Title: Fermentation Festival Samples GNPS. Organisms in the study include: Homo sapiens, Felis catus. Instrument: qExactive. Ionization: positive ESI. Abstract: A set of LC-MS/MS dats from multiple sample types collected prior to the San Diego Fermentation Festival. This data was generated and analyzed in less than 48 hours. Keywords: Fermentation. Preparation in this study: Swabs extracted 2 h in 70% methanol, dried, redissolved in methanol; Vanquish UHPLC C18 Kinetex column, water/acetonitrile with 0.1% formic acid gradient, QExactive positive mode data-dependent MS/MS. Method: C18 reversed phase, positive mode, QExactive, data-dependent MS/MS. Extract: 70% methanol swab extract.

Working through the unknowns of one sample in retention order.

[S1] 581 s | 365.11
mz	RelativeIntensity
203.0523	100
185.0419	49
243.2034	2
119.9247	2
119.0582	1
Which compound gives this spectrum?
No formula scored well. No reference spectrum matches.

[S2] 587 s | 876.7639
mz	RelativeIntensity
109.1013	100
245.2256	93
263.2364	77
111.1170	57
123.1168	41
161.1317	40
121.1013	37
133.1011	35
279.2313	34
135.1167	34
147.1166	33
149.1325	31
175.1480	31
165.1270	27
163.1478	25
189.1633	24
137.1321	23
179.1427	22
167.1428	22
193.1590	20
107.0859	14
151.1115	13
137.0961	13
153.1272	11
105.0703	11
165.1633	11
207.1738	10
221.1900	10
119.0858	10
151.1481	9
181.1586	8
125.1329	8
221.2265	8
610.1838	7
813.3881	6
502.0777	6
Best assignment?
Low-mass fragments fit 123.1168 C9H15+, 111.1170 C8H15+, 109.1013 C8H13+. No formula scored well. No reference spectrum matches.

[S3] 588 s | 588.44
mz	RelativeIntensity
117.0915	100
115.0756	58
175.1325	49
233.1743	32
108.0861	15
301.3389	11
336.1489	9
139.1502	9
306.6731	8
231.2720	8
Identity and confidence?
Low-mass fragments fit 117.0915 C6H13O2+, 115.0756 C6H11O2+. No formula scored well. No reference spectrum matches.
